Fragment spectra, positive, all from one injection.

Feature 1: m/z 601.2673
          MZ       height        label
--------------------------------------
     601.265          100 C33H37N4O7+ precursor
     301.119           73 C16H17N2O4+
     301.157           43
     255.113           32 C15H15N2O2+
     283.111           26
     302.153           21
     257.122           21
     285.120           20 C11H17N4O5+
     300.143           18 C14H22NO6+
      83.022           14
     417.019           13
     323.135           12 C14H19N4O5+
     541.185           11
     373.203           11
     530.139           11
     241.101           10    C19H13+
     274.005           10
     466.223           10 C27H32NO6+
     302.120            9
     598.324            9
     171.092            9  C11H11N2+
     411.160            9
     407.898            9
     303.098            8 C15H15N2O5+
     407.055            8
     533.082            8
     479.162            8 C24H23N4O7+
     599.275            8
-> Tentative composition C33H37N4O7+. Likely class: Tetrapyrroles and derivatives. Estimated probability 0.55. RT 165 s.

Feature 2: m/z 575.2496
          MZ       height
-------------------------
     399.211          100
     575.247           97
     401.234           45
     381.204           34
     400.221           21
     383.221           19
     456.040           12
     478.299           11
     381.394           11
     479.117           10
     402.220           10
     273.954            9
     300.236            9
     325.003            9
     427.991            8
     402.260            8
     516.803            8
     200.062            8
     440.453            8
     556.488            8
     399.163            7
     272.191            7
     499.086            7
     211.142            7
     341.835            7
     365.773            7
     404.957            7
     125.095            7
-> Tentative composition C28H40NaO11+. RT 208 s.

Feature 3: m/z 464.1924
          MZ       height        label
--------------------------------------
     288.161          100 C17H22NO3+
     464.189           51 C23H30NO9+ precursor
     203.070           40  C12H11O3+
     289.163           18
     204.072            4
     370.848            3
     274.226            3
     221.092            3
     360.059            3
     171.044            2
     217.119            2
     316.124            2
     327.026            2
     359.001            2
     167.084            2
     446.175            2
     137.062            2
     362.027            2
     257.085            2
     403.980            2
     313.092            2
     406.081            2
     445.173            2
     446.342            2
     312.980            2
     289.107            2
     230.921            2
     318.852            2
-> Ion C23H30NO9+, likely [M+H]+ of C23H29NO9; structure open. Likely class: Organooxygen compounds. This scan alone may not settle the call. Estimated probability 0.91. RT 177 s.
Ranked candidates for C23H29NO9 [M+H]+: COc1cc(C=CC=CC(=O)N2CCCCC2)ccc1OC1OC(C(=O)O)C(O)C(O)C1O (in silico) 0.19; COc1ccc(C=CC=CC(=O)N2CCCCC2)cc1OC1OC(C(=O)O)C(O)C(O)C1O (in silico) 0.03; other 0.78

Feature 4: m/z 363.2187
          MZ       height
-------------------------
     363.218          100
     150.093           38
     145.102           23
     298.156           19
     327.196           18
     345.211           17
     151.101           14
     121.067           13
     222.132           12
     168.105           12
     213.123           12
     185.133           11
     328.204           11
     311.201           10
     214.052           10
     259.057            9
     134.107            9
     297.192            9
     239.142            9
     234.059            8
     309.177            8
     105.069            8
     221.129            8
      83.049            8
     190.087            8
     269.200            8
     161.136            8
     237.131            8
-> Ion formula C21H31O5+; adduct and structure open. This scan alone may not settle the call. RT 183 s.

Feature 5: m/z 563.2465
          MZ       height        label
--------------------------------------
     387.215          100 C21H32NaO5+
     563.246           30 C27H40NaO11+ precursor
     388.217           28
     369.214           14  C16H33O9+
     217.035            7    C8H9O7+
     149.096            7   C10H13O+
     165.092            6  C10H13O2+
      90.052            5
     128.866            5
     386.244            4
     475.159            4 C22H28NaO10+ loss of C5H12O
     520.876            4
     525.108            4
     189.088            4 C10H14NaO2+
     504.800            4
     261.013            4
     313.094            4
     334.927            4
     441.071            4
     462.874            4
     487.112            4
     193.075            4
     270.151            4
     387.160            3
     501.227            3
     384.859            3
     497.220            3
     515.207            3
-> Tentative composition C27H40NaO11+. This scan alone may not settle the call. Estimated probability 0.79. RT 209 s.

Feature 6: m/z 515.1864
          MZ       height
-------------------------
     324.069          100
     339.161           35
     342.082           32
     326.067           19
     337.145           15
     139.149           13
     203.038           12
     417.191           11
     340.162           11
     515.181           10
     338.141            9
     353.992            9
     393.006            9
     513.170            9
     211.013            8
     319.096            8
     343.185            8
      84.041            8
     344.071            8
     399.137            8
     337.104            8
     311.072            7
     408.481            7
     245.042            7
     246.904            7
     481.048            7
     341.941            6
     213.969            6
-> By mass alone: 139.149 C10H19+. Ranked ion formulas (unconfirmed): C26H31N2O7S+ 0.11. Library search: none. RT 165 s.

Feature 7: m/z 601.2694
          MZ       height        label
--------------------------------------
     299.139          100 C17H19N2O3+
     300.144           49
     303.137           46
     301.159           14   C22H21O+
     601.269           13 C33H37N4O7+ precursor
     301.119           13 C16H17N2O4+
     582.259           10
     239.123            9 C8H19N2O6+
     410.001            8
     286.116            8
     563.965            8
      84.958            8
     343.201            8
     483.036            7
     321.129            7   C24H17O+
     304.129            7 C15H18N3O4+
     498.951            7
     245.103            6
     542.986            6
     225.106            6
     255.113            6 C15H15N2O2+
     256.934            6
     598.056            6
     308.973            6
     583.220            6
     598.389            6
      90.975            6
     148.924            5
-> Tentative composition C33H37N4O7+. Likely class: Tetrapyrroles and derivatives. Estimated probability 0.59. RT 199 s.

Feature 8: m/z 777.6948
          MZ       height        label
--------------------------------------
     731.690          100 C46H92NaO4+ loss of CH2O2
     777.694           45 C47H94NaO6+ precursor
     718.645           24
     732.697           21
     634.763           20
     633.757           15
     742.062           14
     723.958           11
     175.130           10
     516.034           10
     604.792           10
     694.993           10
     276.824            9
     510.938            9
     605.010            9
     736.551            9
     715.293            9
     154.047            8
     237.134            8  C10H21O6+
     687.372            8
     304.142            8
     379.952            8
     468.313            8
     638.984            8
     756.901            8
     297.124            8
     460.868            8
     418.950            7
-> Tentative composition C47H94NaO6+. This scan alone may not settle the call. Estimated probability 0.89. RT 201 s.

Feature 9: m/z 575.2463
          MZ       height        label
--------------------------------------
     399.216          100 C22H32NaO5+
     575.249           85 C28H40NaO11+ precursor
     400.217           21
     381.201           12
     382.208           11
     401.225            9
     399.332            5
     572.025            4
     415.181            4
     376.112            4
     171.116            3
     175.034            3
     273.218            3
     133.088            3
     257.230            3
     398.190            3
     197.226            3
     320.133            3
     332.154            3
     402.235            3
     445.172            3
     489.266            3
     522.907            3
     149.061            3
     351.977            3
     440.089            3
     457.115            3
     513.037            3
-> Ion C28H40NaO11+, likely [M+Na]+ of C28H40O11; structure open. Estimated probability 0.72. RT 207 s.

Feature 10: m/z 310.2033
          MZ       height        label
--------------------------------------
     310.205          100 C17H28NO4+ precursor
      85.028           36    C4H5O2+
     251.130           15 C14H19O4+ loss of C3H9N
     190.857            8
     149.093            8
     289.167            6
     186.919            6
     252.129            6
     156.003            5
     158.055            5
     290.887            4
     200.850            3
     189.001            3
     251.866            3
     289.712            3
-> Tentative composition C17H28NO4+. Estimated probability 0.67. RT 182 s.

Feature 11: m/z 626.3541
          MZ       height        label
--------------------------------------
     623.034          100
     432.312           80 C26H42NO4+
     414.301           47 C26H40NO3+
     450.324           33 C26H44NO5+
     624.035           33
     433.315           26
     415.308           12  C23H43O6+
     451.323           11  C30H43O3+
     339.265           10
     434.325            6
      76.037            4
     622.032            4
     622.968            4
     141.020            4
     201.167            4
     177.125            3
     227.180            3
     158.082            3
     216.188            2
     215.179            2
     322.263            2
     608.341            2
     321.252            2
     452.332            2
     570.155            2
     417.342            2
     428.840            2
     577.192            2
-> Ion C32H52NO11+, likely [M+H]+ of C32H51NO11; structure open. Likely class: Steroids and steroid derivatives. Estimated probability 0.94. RT 205 s.
Ranked candidates for C32H51NO11 [M+H]+: Glycochenodeoxycholic acid 3-glucuronide, CC(CCC(=O)NCC(=O)O)C1CCC2C3C(O)CC4CC(OC5OC(C(=O)O)C(O)C(O)C5O)CCC4(C)C3CCC12C 0.23; CC(CCC(=O)NCC(=O)O)C1CCC2C3CCC4CC(OC5OC(C(=O)O)C(O)C(O)C5O)CCC4(C)C3CC(O)C12C (in silico) 0.08; other 0.69

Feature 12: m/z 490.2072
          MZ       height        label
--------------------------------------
     314.177          100 C19H24NO3+
     315.180           33
     229.088           30  C14H13O3+
     490.210           15 C25H32NO9+ precursor
     488.291           11
     112.077           11   C6H10NO+
     169.065           11    C12H9O+
     201.091            4  C13H13O2+
     230.091            4
     405.116            4
     164.108            3
     161.063            3
     141.018            3
     197.060            2
     427.503            2
     314.116            2
     392.966            2
     160.173            2
     428.933            2
     449.976            2
     210.042            2
     297.137            2
     141.073            2
     392.002            2
     486.188            2
     113.022            2
     285.121            2
     338.094            2
-> Ion C25H32NO9+, likely [M+H]+ of C25H31NO9; structure open. Likely class: Organooxygen compounds. Estimated probability 0.85. RT 190 s.
Ranked candidates for C25H31NO9 [M+H]+: COc1cc(C=CC=CC=CC(=O)N2CCCCC2)ccc1OC1OC(C(=O)O)C(O)C(O)C1O (in silico) 0.12; other 0.88

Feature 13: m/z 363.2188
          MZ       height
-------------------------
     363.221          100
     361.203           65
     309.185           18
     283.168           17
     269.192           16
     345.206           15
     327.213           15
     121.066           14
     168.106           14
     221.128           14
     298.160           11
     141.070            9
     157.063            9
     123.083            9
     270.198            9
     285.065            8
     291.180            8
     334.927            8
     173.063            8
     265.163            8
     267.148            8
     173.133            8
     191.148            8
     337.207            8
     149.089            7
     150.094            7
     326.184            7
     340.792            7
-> Tentative composition C21H31O5+. RT 184 s.

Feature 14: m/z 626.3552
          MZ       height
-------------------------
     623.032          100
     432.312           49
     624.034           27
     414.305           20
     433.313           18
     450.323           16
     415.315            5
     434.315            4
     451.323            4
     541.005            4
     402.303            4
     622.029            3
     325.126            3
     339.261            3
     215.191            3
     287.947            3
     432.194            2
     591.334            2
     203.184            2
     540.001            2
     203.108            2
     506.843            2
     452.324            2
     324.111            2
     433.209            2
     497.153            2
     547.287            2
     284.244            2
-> Tentative composition C32H52NO11+. This scan alone may not settle the call. Some main peaks are unassigned, so the spectrum may be mixed. RT 206 s.

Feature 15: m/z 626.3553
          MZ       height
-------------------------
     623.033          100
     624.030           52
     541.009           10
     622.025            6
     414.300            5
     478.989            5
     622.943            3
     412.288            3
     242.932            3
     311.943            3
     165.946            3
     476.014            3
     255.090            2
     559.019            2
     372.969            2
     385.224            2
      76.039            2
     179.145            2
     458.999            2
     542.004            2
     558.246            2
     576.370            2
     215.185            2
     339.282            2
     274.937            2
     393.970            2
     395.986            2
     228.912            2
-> Tentative composition C32H52NO11+. This scan alone may not settle the call. Some main peaks are unassigned, so the spectrum may be mixed. RT 188 s.

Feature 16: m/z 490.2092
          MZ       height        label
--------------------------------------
     314.179          100 C19H24NO3+
     488.299           81
     229.089           50
     315.176           20   C23H23O+
     490.210           18 C25H32NO9+ precursor
     112.077           12   C6H10NO+
     230.094           12
     201.094            9
     475.508            8
     181.061            7
     317.188            7
     317.086            7  C13H17O9+
     164.108            6  C10H14NO+
     261.097            6  C11H17O7+
     315.088            5  C17H15O6+
     169.060            5
     301.130            5  C14H21O7+
     358.238            4 C22H32NO3+
     376.024            4
     318.146            4
     346.793            4
     431.297            4
     317.261            4
     377.079            4
     333.155            3
     362.821            3
     314.130            3
     292.929            3
-> Ion C25H32NO9+, likely [M+H]+ of C25H31NO9; structure open. Likely class: Organooxygen compounds. This scan alone may not settle the call. Estimated probability 0.81. RT 190 s.
Ranked candidates for C25H31NO9 [M+H]+: COc1cc(C=CC=CC=CC(=O)N2CCCCC2)ccc1OC1OC(C(=O)O)C(O)C(O)C1O (in silico) 0.10; other 0.90

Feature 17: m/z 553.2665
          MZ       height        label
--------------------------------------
     341.210          100  C22H29O3+
     342.217           21
     454.290           15
     324.206           10
     343.221            8
     175.156            6
     313.211            6
     149.134            6    C11H17+
     323.210            6  C15H31O7+
     199.115            6
     307.099            6
     455.302            5
     485.998            5
     497.297            5
     499.233            5 C28H35O8+ loss of 3 H2O
     466.969            5
      81.067            5
      93.068            5
     219.150            5
     257.120            5  C16H17O3+
     517.020            5
     296.111            4
     494.285            4
     295.205            4   C21H27O+
     189.168            4
     359.224            4
     500.211            4
     267.141            4
-> Tentative composition C28H41O11+. This ion alone may not settle the call. Estimated probability 0.74. RT 206 s.

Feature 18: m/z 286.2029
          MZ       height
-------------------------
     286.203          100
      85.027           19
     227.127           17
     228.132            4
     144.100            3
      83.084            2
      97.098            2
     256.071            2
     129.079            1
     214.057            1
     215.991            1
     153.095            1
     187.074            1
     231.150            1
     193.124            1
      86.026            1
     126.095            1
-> Ion formula C15H28NO4+; adduct and structure open. RT 167 s.

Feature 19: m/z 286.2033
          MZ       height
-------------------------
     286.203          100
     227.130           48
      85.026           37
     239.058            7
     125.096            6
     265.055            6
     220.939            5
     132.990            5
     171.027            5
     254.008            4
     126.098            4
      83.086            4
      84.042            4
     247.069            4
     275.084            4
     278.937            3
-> Ion formula C15H28NO4+; adduct and structure open. RT 166 s.

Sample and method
Organism or sample type: Homo sapiens
Mass spectrometer: maXis
Preparation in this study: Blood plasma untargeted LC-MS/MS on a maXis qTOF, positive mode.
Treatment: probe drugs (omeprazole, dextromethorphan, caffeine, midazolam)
Material: blood plasma
Time: 120 min after dosing
Method: LC-MS/MS positive mode maXis
Clinical group: after antibiotics
Project: INN - Drug Metabolism Blood
MassIVE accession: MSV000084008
